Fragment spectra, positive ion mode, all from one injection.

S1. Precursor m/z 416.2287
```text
Mz 70.0655 Int 0.43 "C4H8N+"
Mz 81.0702 Int 0.11 "C6H9+"
Mz 84.0810 Int 0.16 "C5H10N+"
Mz 86.0967 Int 0.24 "C5H12N+"
Mz 123.1169 Int 0.44 "C9H15+"
Mz 145.0498 Int 0.11 "C6H9O4+"
Mz 159.0653 Int 0.34 "C7H11O4+"
Mz 202.1074 Int 0.49 "C9H16NO4+"
Mz 216.1234 Int 1.00 "C10H18NO4+"
Mz 416.2275 Int 0.52 "precursor"
```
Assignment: Ion formula probably C20H34NO8+. Estimated probability 0.68. Retention time: 267 s.

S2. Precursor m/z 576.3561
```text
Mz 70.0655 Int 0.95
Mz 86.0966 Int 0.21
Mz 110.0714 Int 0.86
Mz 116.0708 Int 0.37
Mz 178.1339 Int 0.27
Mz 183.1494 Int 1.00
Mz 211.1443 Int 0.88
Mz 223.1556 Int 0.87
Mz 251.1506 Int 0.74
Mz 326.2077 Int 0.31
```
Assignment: Fragments with one fitting formula: 116.0708 C5H10NO2+, 110.0714 C5H8N3+, 86.0966 C5H12N+, 70.0655 C4H8N+. No formula scored well. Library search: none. Retention time: 267 s.

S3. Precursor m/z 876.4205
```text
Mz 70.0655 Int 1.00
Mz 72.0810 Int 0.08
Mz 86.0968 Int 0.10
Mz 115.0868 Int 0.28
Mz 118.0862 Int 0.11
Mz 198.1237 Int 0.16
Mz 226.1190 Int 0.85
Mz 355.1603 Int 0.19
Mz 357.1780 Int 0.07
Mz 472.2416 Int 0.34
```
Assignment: Fragments with one fitting formula: 118.0862 C5H12NO2+, 115.0868 C5H11N2O+, 86.0968 C5H12N+, 72.0810 C4H10N+, 70.0655 C4H8N+. No formula scored well. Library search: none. Retention time: 279 s.

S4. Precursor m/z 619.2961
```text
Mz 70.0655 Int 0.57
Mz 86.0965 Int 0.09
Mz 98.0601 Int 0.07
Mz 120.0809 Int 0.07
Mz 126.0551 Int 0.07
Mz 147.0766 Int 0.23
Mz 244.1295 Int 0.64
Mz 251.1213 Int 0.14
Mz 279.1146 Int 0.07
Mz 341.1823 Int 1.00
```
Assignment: Fragments with one fitting formula: 147.0766 C5H11N2O3+, 126.0551 C6H8NO2+, 120.0809 C8H10N+, 98.0601 C5H8NO+, 86.0965 C5H12N+, 70.0655 C4H8N+. No formula scored well. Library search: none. Retention time: 297 s.

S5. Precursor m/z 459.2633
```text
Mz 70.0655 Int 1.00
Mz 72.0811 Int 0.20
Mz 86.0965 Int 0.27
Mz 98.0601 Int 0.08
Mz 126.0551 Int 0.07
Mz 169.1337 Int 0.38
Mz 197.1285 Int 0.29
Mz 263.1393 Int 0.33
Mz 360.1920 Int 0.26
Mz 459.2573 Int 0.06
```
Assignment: Fragments with one fitting formula: 169.1337 C9H17N2O+, 126.0551 C6H8NO2+, 98.0601 C5H8NO+, 86.0965 C5H12N+, 72.0811 C4H10N+, 70.0655 C4H8N+. Formula candidates: C21H39N4O5S+ (score 0.10, explains 87%). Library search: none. Retention time: 304 s.

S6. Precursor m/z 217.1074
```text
Mz 55.0548 Int 0.16 "C4H7+"
Mz 63.0445 Int 0.06 "C2H7O2+"
Mz 73.0651 Int 0.25 "C4H9O+"
Mz 89.0598 Int 0.95 "C4H9O2+"
Mz 91.0390 Int 0.13 "C3H7O3+"
Mz 117.0547 Int 0.05 "C5H9O3+"
Mz 144.0806 Int 0.03
Mz 145.0496 Int 0.08 "C6H9O4+ (C4H8O lost)"
Mz 145.0862 Int 0.02
Mz 217.1073 Int 1.00 "precursor"
```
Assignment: Ion formula probably C10H17O5+. The call may need more than this one scan. Estimated probability 0.77. Retention time: 315 s.
Structure candidates, most likely first: bis(2-hydroxyethyl) hexanedioate, O=C(CCCCC(=O)OCCO)OCCO as [M+H-H2O]+ 0.10; Lactone G (AA-DEG), O=C1CCCCC(=O)OCCOCCO1 as [M+H]+ 0.10; 6-[2-(2-hydroxyethoxy)ethoxy]-6-oxohexanoic acid, O=C(O)CCCCC(=O)OCCOCCO as [M+H-H2O]+ 0.07; other 0.73

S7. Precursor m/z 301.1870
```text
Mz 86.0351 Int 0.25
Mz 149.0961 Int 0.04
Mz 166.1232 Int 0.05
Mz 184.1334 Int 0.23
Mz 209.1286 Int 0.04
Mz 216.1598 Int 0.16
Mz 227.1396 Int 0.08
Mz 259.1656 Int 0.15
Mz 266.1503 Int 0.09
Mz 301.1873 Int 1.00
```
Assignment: Mass differences fit H2O + NH3 to 266.1503. Formula candidates: C13H25N4O4+ (score 0.56, explains 100%). Top candidate: [M+H]+ of C13H24N4O4. If C13H25N4O4+: fragments: 266.1503 C13H20N3O3+, 259.1656 C12H23N2O4+, 227.1396 C11H19N2O3+, 216.1598 C11H22NO3+, 209.1286 C11H17N2O2+, 184.1334 C10H18NO2+, 166.1232 C10H16NO+, 149.0961 C10H13O+. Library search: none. Retention time: 316 s.

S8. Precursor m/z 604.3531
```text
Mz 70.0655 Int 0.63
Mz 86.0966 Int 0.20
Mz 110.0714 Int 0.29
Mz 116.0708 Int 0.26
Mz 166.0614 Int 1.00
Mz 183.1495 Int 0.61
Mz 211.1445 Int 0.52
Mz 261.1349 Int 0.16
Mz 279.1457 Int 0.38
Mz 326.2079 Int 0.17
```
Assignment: Fragments with one fitting formula: 116.0708 C5H10NO2+, 110.0714 C5H8N3+, 86.0966 C5H12N+, 70.0655 C4H8N+. No formula scored well. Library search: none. Retention time: 358 s.

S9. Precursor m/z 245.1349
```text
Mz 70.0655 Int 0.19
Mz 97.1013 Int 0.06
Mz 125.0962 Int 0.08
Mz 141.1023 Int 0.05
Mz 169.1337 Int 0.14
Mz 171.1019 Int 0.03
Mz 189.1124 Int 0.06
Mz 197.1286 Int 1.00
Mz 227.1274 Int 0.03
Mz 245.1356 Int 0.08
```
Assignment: No formula scored well. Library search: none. Retention time: 378 s.

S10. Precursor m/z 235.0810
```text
Mz 63.0446 Int 0.48 "C2H7O2+"
Mz 89.0599 Int 0.38 "C4H9O2+"
Mz 91.0391 Int 1.00 "C3H7O3+"
Mz 117.0547 Int 0.26 "C5H9O3+"
Mz 128.0235 Int 0.01
Mz 135.0654 Int 0.07 "C5H11O4+"
Mz 136.0758 Int 0.02
Mz 145.0498 Int 0.04
Mz 155.0288 Int 0.02
Mz 163.0604 Int 0.03
```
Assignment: [M+H]+ of C9H14O7; best candidate, uncertain: 2-[2-(2-hydroxypropanoyloxy)propanoyloxy]propanoic acid, CC(O)C(=O)OC(C)C(=O)OC(C)C(=O)O. Estimated probability 0.55. Retention time: 386 s.
Structure candidates for C9H14O7 [M+H]+, most likely first: 2-[2-(2-hydroxypropanoyloxy)propanoyloxy]propanoic acid, CC(O)C(=O)OC(C)C(=O)OC(C)C(=O)O 0.55; CC(O)C(=O)OC(=O)C(C)OC(=O)C(C)O 0.05; COC(=O)COC(=O)C(C)OC(=O)C(C)O 0.04; other 0.36

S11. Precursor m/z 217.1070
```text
Mz 55.0548 Int 0.21 "C4H7+"
Mz 63.0444 Int 0.05 "C2H7O2+"
Mz 73.0651 Int 0.23 "C4H9O+"
Mz 81.0701 Int 0.04 "C6H9+"
Mz 89.0598 Int 0.91 "C4H9O2+"
Mz 91.0390 Int 0.13 "C3H7O3+"
Mz 135.1169 Int 0.05
Mz 145.0498 Int 0.12 "C6H9O4+ (C4H8O lost)"
Mz 153.1275 Int 0.04
Mz 217.1071 Int 1.00 "precursor"
```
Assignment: Ion formula probably C10H17O5+. The call may need more than this one scan. Estimated probability 0.76. Retention time: 393 s.
Structure candidates, most likely first: bis(2-hydroxyethyl) hexanedioate, O=C(CCCCC(=O)OCCO)OCCO as [M+H-H2O]+ 0.10; Lactone G (AA-DEG), O=C1CCCCC(=O)OCCOCCO1 as [M+H]+ 0.10; 6-[2-(2-hydroxyethoxy)ethoxy]-6-oxohexanoic acid, O=C(O)CCCCC(=O)OCCOCCO as [M+H-H2O]+ 0.07; other 0.73

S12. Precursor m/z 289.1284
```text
Mz 55.0548 Int 0.08 "C4H7+"
Mz 63.0445 Int 0.03
Mz 89.0598 Int 1.00 "C4H9O2+"
Mz 91.0391 Int 0.11 "C3H7O3+"
Mz 117.0547 Int 0.06 "C5H9O3+"
Mz 120.0809 Int 0.04
Mz 145.0497 Int 0.48 "C6H9O4+"
Mz 248.1476 Int 0.09
Mz 271.1239 Int 0.07
Mz 289.1287 Int 0.40 "precursor"
```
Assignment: Ion formula probably C13H21O7+. Estimated probability 0.75. Retention time: 397 s.

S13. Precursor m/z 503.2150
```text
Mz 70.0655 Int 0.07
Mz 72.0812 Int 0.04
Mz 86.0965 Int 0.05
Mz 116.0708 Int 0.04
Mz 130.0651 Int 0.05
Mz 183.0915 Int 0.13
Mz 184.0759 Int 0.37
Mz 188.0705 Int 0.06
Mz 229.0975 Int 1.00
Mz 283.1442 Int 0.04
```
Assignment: Fragments with one fitting formula: 86.0965 C5H12N+, 70.0655 C4H8N+. No formula scored well. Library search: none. Retention time: 402 s.

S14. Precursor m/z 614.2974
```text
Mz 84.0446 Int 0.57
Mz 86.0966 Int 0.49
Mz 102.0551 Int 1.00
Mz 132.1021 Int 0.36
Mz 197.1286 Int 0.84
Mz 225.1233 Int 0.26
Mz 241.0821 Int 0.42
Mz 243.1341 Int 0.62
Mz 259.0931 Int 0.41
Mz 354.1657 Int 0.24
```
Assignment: Fragments with one fitting formula: 132.1021 C6H14NO2+, 102.0551 C4H8NO2+, 86.0966 C5H12N+, 84.0446 C4H6NO+. No formula scored well. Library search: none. Retention time: 404 s.

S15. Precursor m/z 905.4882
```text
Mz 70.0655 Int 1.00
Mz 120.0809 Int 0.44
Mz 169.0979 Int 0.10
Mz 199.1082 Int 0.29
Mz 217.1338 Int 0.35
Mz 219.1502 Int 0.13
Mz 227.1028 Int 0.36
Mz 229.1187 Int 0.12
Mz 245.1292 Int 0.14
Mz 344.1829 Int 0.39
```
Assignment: Fragments with one fitting formula: 169.0979 C8H13N2O2+, 120.0809 C8H10N+, 70.0655 C4H8N+. No formula scored well. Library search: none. Retention time: 404 s.

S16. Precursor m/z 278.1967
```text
Mz 81.0337 Int 0.08 "C5H5O+"
Mz 113.0596 Int 0.19 "C6H9O2+"
Mz 115.0756 Int 0.08 "C6H11O2+"
Mz 120.0807 Int 0.10
Mz 133.1015 Int 0.08 "C10H13+"
Mz 147.1174 Int 0.07 "C11H15+"
Mz 149.0964 Int 0.08 "C10H13O+"
Mz 175.1116 Int 0.12 "C12H15O+"
Mz 193.1224 Int 0.33 "C12H17O2+ (CH11NO3 lost)"
Mz 211.1330 Int 1.00 "C12H19O3+ (CH9NO2 lost)"
```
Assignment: Ion formula probably C13H28NO5+. This scan alone may not settle the call. Estimated probability 0.68. Retention time: 439 s.

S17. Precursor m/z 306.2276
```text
Mz 83.0495 Int 0.27 "C5H7O+"
Mz 93.0695 Int 0.09 "C7H9+"
Mz 107.0854 Int 0.10 "C8H11+"
Mz 113.0597 Int 0.16 "C6H9O2+"
Mz 121.1012 Int 0.08 "C9H13+"
Mz 135.0803 Int 0.13 "C9H11O+"
Mz 136.0842 Int 0.09
Mz 157.1014 Int 0.10 "C12H13+"
Mz 193.1222 Int 0.30 "C12H17O2+"
Mz 211.1333 Int 1.00 "C12H19O3+ (C3H13NO2 lost)"
```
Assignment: C15H32NO5+; most likely C15H28O5 as [M+NH4]+. No structure assigned. Estimated probability 0.81. Retention time: 441 s.

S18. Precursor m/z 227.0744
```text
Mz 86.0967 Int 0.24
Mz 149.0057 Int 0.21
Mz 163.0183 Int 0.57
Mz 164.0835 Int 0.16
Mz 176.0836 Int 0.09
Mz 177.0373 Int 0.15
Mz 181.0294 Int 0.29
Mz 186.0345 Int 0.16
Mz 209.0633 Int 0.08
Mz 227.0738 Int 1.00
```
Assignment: Mass differences fit H2O to 209.0633. No formula scored well. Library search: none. Retention time: 443 s.

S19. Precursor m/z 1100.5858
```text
Mz 85.0286 Int 1.00 "C4H5O2+"
Mz 91.0391 Int 0.23 "C3H7O3+"
Mz 97.0285 Int 0.33 "C5H5O2+"
Mz 115.0755 Int 0.14 "C6H11O2+"
Mz 127.0391 Int 0.40 "C6H7O3+"
Mz 145.0497 Int 0.54 "C6H9O4+"
Mz 161.1327 Int 0.14 "C12H17+"
Mz 163.0602 Int 0.18 "C6H11O5+"
Mz 255.2110 Int 0.35 "C19H27+"
Mz 273.2216 Int 0.45 "C19H29O+"
```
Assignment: Tentatively CC(CCC1(O)OC2CC3C4CCC5CC(OC6OC(CO)C(O)C(O)C6OC6OC(CO)C(OC7OC(CO)C(O)C(O)C7O)C(O)C6O)CCC5(C)C4CCC3(C)C2C1C)COC1OC(CO)C(O)C(O)C1O or a related isomer (C51H86O24, [M+NH4]+). Likely class: Steroids and steroid derivatives. Estimated probability 0.53. Retention time: 444 s.
Structure candidates for C51H86O24 [M+NH4]+, most likely first: CC(CCC1(O)OC2CC3C4CCC5CC(OC6OC(CO)C(OC7OC(CO)C(O)C(O)C7O)C(O)C6OC6OC(CO)C(O)C(O)C6O)CCC5(C)C4CCC3(C)C2C1C)COC1OC(CO)C(O)C(O)C1O 0.11; CC(CCC1(O)OC2CC3C4CCC5CC(OC6OC(CO)C(O)C(O)C6OC6OC(CO)C(OC7OC(CO)C(O)C(O)C7O)C(O)C6O)CCC5(C)C4CCC3(C)C2C1C)COC1OC(CO)C(O)C(O)C1O 0.08; Tomatoside A, CC(CCC1(O)OC2CC3C4CCC5CC(OC6OC(CO)C(OC7OC(CO)C(O)C(O)C7OC7OC(CO)C(O)C(O)C7O)C(O)C6O)CCC5(C)C4CCC3(C)C2C1C)COC1OC(CO)C(O)C(O)C1O 0.05; CC(CCC1(O)OC2CC3C4CCC5CC(OC6OC(CO)C(OC7OC(CO)C(O)C(O)C7O)C(OC7OC(CO)C(O)C(O)C7O)C6O)CCC5(C)C4CCC3(C)C2C1C)COC1OC(CO)C(O)C(O)C1O 0.04; CC(CCC1(O)OC2CC3C4CCC5CC(OC6OC(CO)C(OC7OC(CO)C(OC8OC(CO)C(O)C(O)C8O)C(O)C7O)C(O)C6O)CCC5(C)C4CCC3(C)C2C1C)COC1OC(CO)C(O)C(O)C1O 0.04; other 0.68

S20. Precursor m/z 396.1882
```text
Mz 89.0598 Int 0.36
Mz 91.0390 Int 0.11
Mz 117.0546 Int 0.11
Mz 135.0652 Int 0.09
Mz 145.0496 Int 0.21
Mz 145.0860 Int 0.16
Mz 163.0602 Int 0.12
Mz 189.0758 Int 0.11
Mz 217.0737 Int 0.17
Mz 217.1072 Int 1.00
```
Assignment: Fragments with one fitting formula: 163.0602 C6H11O5+, 145.0860 C7H13O3+, 145.0496 C6H9O4+, 135.0652 C5H11O4+, 117.0546 C5H9O3+, 91.0390 C3H7O3+, 89.0598 C4H9O2+. No formula scored well. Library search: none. Retention time: 460 s.

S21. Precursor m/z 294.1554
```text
Mz 63.0445 Int 0.28 "C2H7O2+"
Mz 69.0703 Int 1.00 "C5H9+"
Mz 87.0807 Int 0.81 "C5H11O+"
Mz 89.0599 Int 0.70 "C4H9O2+"
Mz 91.0391 Int 0.91 "C3H7O3+"
Mz 105.0912 Int 0.43 "C5H13O2+"
Mz 133.0860 Int 0.77 "C6H13O3+"
Mz 135.0652 Int 0.29 "C5H11O4+"
Mz 145.0496 Int 0.33 "C6H9O4+"
Mz 159.1019 Int 0.41 "C8H15O3+"
```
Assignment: Ion formula probably C12H24NO7+. Estimated probability 0.57. Retention time: 474 s.

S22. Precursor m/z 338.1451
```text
Mz 77.0600 Int 0.18 "C3H9O2+"
Mz 89.0599 Int 0.49 "C4H9O2+"
Mz 105.0548 Int 1.00 "C4H9O3+"
Mz 131.0704 Int 0.25 "C6H11O3+"
Mz 145.0497 Int 0.32 "C6H9O4+"
Mz 149.0810 Int 0.10 "C6H13O4+"
Mz 177.0759 Int 0.26 "C7H13O5+"
Mz 203.0913 Int 0.07 "C9H15O5+"
Mz 217.0710 Int 0.14 "C9H13O6+"
Mz 249.0972 Int 0.08 "C10H17O7+ (C3H7NO2 lost)"
```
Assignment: C13H24NO9+; most likely C13H20O9 as [M+NH4]+. No structure assigned. Estimated probability 0.72. Retention time: 485 s.
Structure candidates for C13H20O9 [M+NH4]+, most likely first: COC(C)C(=O)OC(C)C(=O)OC(C)C(=O)OC(C)C(=O)O 0.18; COC(=O)C(C)OC(=O)C(C)OC(=O)C(C)OC(=O)C(C)O (in silico) 0.13; other 0.69

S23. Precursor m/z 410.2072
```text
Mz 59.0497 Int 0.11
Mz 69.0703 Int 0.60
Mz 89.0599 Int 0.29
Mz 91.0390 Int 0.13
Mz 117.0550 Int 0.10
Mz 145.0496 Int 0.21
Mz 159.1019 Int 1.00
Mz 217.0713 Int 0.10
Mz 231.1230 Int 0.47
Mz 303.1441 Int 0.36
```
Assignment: Fragments with one fitting formula: 159.1019 C8H15O3+, 145.0496 C6H9O4+, 117.0550 C5H9O3+, 91.0390 C3H7O3+, 89.0599 C4H9O2+, 69.0703 C5H9+, 59.0497 C3H7O+. No formula scored well. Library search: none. Retention time: 508 s.

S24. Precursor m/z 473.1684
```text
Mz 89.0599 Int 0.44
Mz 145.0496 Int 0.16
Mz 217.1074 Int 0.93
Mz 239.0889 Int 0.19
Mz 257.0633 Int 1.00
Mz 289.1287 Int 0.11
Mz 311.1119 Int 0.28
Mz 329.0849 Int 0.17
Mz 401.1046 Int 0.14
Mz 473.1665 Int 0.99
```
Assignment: Fragments with one fitting formula: 145.0496 C6H9O4+, 89.0599 C4H9O2+. No formula scored well. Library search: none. Retention time: 520 s.

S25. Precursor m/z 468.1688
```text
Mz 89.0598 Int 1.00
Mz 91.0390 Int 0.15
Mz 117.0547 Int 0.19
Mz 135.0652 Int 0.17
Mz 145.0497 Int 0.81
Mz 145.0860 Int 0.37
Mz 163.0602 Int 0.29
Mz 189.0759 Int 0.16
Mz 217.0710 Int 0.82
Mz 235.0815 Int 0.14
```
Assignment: Formula candidates: C22H30NO8S+ (score 0.79, explains 97%). If C22H30NO8S+: main product ions: 235.0815 C9H15O7+, 217.0710 C9H13O6+, 189.0759 C8H13O5+, 163.0602 C6H11O5+, 145.0860 C7H13O3+, 145.0497 C6H9O4+, 135.0652 C5H11O4+, 117.0547 C5H9O3+, 91.0390 C3H7O3+, 89.0598 C4H9O2+. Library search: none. Retention time: 526 s.

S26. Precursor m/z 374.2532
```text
Mz 81.0338 Int 0.42 "C5H5O+"
Mz 97.0649 Int 0.04 "C6H9O+"
Mz 109.0650 Int 0.11 "C7H9O+"
Mz 113.0598 Int 0.04
Mz 153.0912 Int 1.00 "C9H13O2+"
Mz 155.1065 Int 0.03
Mz 167.1071 Int 0.10 "C10H15O2+"
Mz 185.1175 Int 0.06 "C10H17O3+"
Mz 289.1801 Int 0.06 "C18H25O3+ (CH11NO3 lost)"
Mz 307.1912 Int 0.05 "C18H27O4+ (CH9NO2 lost)"
```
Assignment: Ion formula probably C19H36NO6+. The call may need more than this one scan. Estimated probability 0.50. Retention time: 530 s.

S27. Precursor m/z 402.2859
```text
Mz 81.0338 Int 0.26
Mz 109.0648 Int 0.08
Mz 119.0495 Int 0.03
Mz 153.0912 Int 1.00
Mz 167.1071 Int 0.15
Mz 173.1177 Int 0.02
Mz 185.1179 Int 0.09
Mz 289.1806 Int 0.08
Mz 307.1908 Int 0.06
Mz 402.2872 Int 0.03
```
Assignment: Formula candidates: C21H40NO6+ (score 0.78, explains 83%). If C21H40NO6+: fragments: 307.1908 C18H27O4+, 289.1806 C18H25O3+, 185.1179 C10H17O3+, 167.1071 C10H15O2+, 153.0912 C9H13O2+, 109.0648 C7H9O+, 81.0338 C5H5O+. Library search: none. Retention time: 530 s.

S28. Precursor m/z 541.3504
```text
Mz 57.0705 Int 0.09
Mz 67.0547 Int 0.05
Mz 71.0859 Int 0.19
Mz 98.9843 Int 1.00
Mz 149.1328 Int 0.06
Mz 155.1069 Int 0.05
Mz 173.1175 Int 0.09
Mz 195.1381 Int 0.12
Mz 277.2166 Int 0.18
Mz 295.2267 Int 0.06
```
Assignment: Fragments with one fitting formula: 173.1175 C9H17O3+, 155.1069 C9H15O2+, 149.1328 C11H17+, 71.0859 C5H11+, 67.0547 C5H7+, 57.0705 C4H9+. Formula candidates: C26H54O9P+ (score 0.35, explains 97%); C31H50NaO6+ (score 0.10, explains 97%). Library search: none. Retention time: 533 s.

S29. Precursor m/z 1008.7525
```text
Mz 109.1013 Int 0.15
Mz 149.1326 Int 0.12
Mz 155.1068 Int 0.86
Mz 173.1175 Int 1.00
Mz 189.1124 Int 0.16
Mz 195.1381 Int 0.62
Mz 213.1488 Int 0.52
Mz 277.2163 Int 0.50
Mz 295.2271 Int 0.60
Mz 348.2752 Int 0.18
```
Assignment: Fragments with one fitting formula: 173.1175 C9H17O3+, 155.1068 C9H15O2+, 149.1326 C11H17+, 109.1013 C8H13+. No formula scored well. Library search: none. Retention time: 534 s.

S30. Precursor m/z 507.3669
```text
Mz 67.0546 Int 0.34 "C5H7+"
Mz 71.0860 Int 0.28 "C5H11+"
Mz 81.0702 Int 0.53 "C6H9+"
Mz 93.0701 Int 0.31 "C7H9+"
Mz 95.0857 Int 0.42 "C7H11+"
Mz 105.0702 Int 0.29 "C8H9+"
Mz 121.1015 Int 0.30 "C9H13+"
Mz 147.1172 Int 0.28 "C11H15+"
Mz 277.2166 Int 1.00 "C18H29O2+"
Mz 295.2270 Int 0.58 "C18H31O3+"
```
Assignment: C30H51O6+; most likely C30H50O6 as [M+H]+. No structure assigned. Estimated probability 0.72. Retention time: 535 s.

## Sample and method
Source: Bacteroides thetaiotaomicron
Mass spectrometer: Q Exactive
Strain: VPI-5482
Treatment: Pickles extract
Method: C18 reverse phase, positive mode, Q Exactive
Medium: PSB
Extract: C18 SPE, methanol-water (1:1)
Time: 0 h
Study: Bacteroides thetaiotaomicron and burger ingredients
